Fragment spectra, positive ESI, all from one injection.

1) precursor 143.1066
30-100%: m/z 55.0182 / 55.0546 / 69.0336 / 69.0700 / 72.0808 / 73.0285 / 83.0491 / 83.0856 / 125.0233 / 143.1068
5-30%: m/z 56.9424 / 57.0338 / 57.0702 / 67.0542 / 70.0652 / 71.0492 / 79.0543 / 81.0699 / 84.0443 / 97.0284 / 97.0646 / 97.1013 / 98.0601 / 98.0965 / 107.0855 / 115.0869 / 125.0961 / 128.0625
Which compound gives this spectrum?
Mass differences fit H2O to 125.0961, CH2O2 to 97.1013, C2H6O to 97.0646, C2H4O2 to 83.0856. Fragments with one fitting formula: 125.0961 C8H13O+, 115.0869 C5H11N2O+, 98.0965 C6H12N+, 98.0601 C5H8NO+, 97.1013 C7H13+, 97.0646 C6H9O+, 84.0443 C4H6NO+, 83.0856 C6H11+, 83.0491 C5H7O+, 81.0699 C6H9+, 73.0285 C3H5O2+, 72.0808 C4H10N+, 71.0492 C4H7O+, 70.0652 C4H8N+, 69.0700 C5H9+, 69.0336 C4H5O+, 67.0542 C5H7+, 57.0702 C4H9+, 57.0338 C3H5O+, 55.0546 C4H7+, 55.0182 C3H3O+. RT 0.2 min.

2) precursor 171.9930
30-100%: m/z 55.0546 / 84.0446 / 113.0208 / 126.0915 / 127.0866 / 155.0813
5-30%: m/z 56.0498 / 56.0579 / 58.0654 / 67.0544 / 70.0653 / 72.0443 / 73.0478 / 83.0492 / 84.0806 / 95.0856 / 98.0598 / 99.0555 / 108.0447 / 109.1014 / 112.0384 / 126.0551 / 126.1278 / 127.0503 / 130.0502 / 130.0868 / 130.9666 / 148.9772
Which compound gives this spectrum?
Probably not a sample metabolite as such: iron adduct ion, FeC4H8N2O2+. This scan alone may not settle the call. Estimated probability 0.83. RT 0.2 min.

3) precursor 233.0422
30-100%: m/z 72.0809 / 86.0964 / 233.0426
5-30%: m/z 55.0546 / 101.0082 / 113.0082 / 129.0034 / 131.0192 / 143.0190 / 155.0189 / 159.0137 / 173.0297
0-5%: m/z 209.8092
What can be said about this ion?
Fragments with one fitting formula: 72.0809 C4H10N+, 55.0546 C4H7+. RT 0.3 min.

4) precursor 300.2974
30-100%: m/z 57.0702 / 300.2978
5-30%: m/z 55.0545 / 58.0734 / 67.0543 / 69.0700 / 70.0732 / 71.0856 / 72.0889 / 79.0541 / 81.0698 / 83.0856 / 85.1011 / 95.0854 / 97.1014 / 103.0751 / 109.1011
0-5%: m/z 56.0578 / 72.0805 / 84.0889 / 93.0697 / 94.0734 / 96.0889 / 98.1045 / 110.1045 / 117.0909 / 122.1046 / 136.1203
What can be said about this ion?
Fragments with one fitting formula: 97.1014 C7H13+, 95.0854 C7H11+, 93.0697 C7H9+, 85.1011 C6H13+, 83.0856 C6H11+, 81.0698 C6H9+, 79.0541 C6H7+, 72.0805 C4H10N+, 71.0856 C5H11+, 69.0700 C5H9+, 67.0543 C5H7+, 57.0702 C4H9+, 55.0545 C4H7+. RT 0.2 min.

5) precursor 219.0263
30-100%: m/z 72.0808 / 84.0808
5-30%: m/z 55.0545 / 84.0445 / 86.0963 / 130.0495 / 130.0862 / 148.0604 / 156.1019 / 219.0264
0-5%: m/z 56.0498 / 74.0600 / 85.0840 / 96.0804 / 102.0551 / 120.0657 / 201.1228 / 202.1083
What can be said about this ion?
Fragments with one fitting formula: 130.0495 C5H8NO3+, 84.0445 C4H6NO+. RT 0.3 min.

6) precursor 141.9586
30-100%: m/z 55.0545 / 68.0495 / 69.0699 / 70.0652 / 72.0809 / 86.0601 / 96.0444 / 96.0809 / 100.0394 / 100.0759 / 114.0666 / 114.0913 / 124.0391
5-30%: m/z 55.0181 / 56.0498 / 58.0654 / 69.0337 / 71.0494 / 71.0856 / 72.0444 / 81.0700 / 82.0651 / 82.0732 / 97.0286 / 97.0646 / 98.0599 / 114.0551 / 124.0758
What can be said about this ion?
Probably not a sample metabolite as such: iron adduct ion, FeC3H4NO2+. This scan alone may not settle the call. Estimated probability 0.95. RT 0.2 min.

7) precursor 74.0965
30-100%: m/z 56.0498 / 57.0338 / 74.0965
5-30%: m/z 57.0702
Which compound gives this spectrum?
Ion formula probably C4H12N+. RT 0.2 min.

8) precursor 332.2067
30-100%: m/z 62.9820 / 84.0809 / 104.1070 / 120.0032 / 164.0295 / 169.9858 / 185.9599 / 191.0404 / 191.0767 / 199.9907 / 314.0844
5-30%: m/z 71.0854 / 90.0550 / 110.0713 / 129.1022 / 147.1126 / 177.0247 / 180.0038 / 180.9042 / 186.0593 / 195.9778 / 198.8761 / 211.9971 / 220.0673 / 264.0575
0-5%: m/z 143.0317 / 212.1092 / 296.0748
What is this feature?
Fragments with one fitting formula: 147.1126 C6H15N2O2+, 129.1022 C6H13N2O+, 110.0713 C5H8N3+, 104.1070 C5H14NO+, 90.0550 C3H8NO2+, 84.0809 C5H10N+, 71.0854 C5H11+. RT 0.2 min.

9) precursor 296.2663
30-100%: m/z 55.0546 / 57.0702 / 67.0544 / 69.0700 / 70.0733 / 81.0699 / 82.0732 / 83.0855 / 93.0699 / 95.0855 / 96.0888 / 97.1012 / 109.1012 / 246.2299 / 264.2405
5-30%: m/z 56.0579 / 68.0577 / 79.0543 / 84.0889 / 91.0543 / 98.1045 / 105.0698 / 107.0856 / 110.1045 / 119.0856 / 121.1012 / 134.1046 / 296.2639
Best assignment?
Ion formula C19H35O2+; adduct and structure open. The selected precursor is its M+1 isotope peak. Estimated probability 0.98. RT 0.2 min.

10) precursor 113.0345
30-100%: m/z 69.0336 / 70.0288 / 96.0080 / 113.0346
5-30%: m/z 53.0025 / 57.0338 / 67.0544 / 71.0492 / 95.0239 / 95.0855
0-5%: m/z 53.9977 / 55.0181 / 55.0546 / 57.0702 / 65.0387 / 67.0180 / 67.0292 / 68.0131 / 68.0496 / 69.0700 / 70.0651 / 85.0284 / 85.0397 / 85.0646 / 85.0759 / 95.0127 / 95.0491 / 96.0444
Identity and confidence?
[M+H]+ of C4H4N2O2; best candidate, uncertain: Uracil, O=c1cc[nH]c(=O)[nH]1. RT 0.2 min.

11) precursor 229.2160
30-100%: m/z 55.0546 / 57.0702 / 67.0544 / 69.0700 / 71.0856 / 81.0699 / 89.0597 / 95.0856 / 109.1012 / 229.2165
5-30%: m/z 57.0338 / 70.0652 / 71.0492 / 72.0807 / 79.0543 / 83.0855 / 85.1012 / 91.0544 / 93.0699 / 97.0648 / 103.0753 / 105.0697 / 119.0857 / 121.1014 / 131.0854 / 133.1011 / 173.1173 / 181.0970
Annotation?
Fragments with one fitting formula: 103.0753 C5H11O2+, 89.0597 C4H9O2+, 85.1012 C6H13+, 83.0855 C6H11+, 71.0856 C5H11+, 71.0492 C4H7O+, 69.0700 C5H9+, 57.0702 C4H9+, 57.0338 C3H5O+, 55.0546 C4H7+. RT 0.1 min.

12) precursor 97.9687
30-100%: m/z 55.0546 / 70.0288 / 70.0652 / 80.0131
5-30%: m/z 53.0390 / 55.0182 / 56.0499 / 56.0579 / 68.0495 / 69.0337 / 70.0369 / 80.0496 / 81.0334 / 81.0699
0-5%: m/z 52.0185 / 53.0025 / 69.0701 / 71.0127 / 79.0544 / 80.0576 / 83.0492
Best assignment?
Likely inorganic or metal-containing ion. This scan alone may not settle the call. Estimated probability 0.78. RT 0.2 min.

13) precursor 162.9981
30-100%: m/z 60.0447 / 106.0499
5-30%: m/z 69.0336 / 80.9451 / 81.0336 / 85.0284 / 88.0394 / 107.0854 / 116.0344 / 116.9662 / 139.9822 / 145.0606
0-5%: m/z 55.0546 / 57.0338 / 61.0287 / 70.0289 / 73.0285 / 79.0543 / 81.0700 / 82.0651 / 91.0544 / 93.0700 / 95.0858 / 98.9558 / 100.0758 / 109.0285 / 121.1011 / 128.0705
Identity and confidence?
Likely inorganic or metal-containing ion. This scan alone may not settle the call. Estimated probability 0.78. RT 0.2 min.

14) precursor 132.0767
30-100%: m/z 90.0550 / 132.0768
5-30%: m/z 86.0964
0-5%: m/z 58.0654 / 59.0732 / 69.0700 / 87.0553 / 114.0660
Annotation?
[M+H]+ of C4H9N3O2, probably Creatine, CN(CC(=O)O)C(=N)N. Estimated probability 0.88. RT 0.3 min.
Candidates for C4H9N3O2 [M+H]+, with the chance of each: Creatine, CN(CC(=O)O)C(=N)N: 88%; other: 12%
Assigned peaks: m/z 132.0768 C4H10N3O2+ precursor; m/z 90.0550 C3H8NO2+ loss of CH2N2; m/z 87.0553 C3H7N2O+ loss of CH3NO

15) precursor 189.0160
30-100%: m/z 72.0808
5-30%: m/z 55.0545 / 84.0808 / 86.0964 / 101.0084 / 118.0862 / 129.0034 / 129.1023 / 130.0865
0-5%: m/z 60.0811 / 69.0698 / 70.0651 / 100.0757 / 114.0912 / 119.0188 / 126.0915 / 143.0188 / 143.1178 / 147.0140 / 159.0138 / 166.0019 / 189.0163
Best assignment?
No confident match or formula. RT 0.3 min.

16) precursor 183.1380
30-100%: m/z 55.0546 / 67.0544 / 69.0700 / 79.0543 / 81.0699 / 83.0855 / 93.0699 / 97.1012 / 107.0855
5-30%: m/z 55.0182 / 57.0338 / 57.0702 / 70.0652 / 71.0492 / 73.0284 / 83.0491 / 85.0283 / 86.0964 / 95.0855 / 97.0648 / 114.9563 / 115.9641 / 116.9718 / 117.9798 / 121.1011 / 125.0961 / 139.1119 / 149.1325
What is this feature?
Fragments with one fitting formula: 149.1325 C11H17+, 139.1119 C9H15O+, 125.0961 C8H13O+, 121.1011 C9H13+, 107.0855 C8H11+, 97.1012 C7H13+, 97.0648 C6H9O+, 95.0855 C7H11+, 93.0699 C7H9+, 85.0283 C4H5O2+, 83.0855 C6H11+, 83.0491 C5H7O+, 81.0699 C6H9+, 79.0543 C6H7+, 73.0284 C3H5O2+, 71.0492 C4H7O+, 69.0700 C5H9+, 67.0544 C5H7+, 57.0702 C4H9+, 57.0338 C3H5O+, 55.0546 C4H7+, 55.0182 C3H3O+. RT 0.1 min.

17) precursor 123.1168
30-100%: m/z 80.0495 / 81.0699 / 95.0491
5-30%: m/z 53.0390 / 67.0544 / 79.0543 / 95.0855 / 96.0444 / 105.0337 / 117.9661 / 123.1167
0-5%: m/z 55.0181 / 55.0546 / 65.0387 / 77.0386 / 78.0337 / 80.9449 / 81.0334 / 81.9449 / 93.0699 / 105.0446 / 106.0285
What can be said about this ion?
Ion formula C9H15+; adduct and structure open. RT 0.2 min.

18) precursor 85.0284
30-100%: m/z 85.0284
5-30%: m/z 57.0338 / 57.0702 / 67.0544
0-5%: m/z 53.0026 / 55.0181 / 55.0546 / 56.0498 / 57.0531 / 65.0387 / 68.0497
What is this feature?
Ion formula C4H5O2+; adduct and structure open. Possibly formed in the source. RT 0.2 min.

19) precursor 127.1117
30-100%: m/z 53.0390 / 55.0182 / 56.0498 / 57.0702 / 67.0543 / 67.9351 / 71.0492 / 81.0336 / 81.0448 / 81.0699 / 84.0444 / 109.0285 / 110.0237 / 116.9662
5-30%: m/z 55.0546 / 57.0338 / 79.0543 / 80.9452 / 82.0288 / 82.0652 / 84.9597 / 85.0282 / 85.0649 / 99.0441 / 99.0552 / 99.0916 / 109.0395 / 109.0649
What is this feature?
Mass differences fit C3H6 to 85.0649, C2H6O to 81.0699, C4H8 to 71.0492. Fragments with one fitting formula: 99.0916 C5H11N2+, 85.0649 C5H9O+, 82.0652 C5H8N+, 81.0699 C6H9+, 71.0492 C4H7O+, 67.0543 C5H7+, 57.0702 C4H9+, 57.0338 C3H5O+, 56.0498 C3H6N+, 55.0546 C4H7+, 55.0182 C3H3O+, 53.0390 C4H5+. RT 0.2 min.

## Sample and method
Sample origin: Mus musculus
MS platform: Q Exactive
Study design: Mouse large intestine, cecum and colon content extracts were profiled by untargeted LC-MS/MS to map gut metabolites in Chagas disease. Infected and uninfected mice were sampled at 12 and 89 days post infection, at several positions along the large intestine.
Treatment: Trypanosoma cruzi infection
Method: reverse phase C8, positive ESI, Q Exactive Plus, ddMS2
Material: colon contents
Time: 89 days post infection
Project: Mice GIMap Large-Intestine Positive
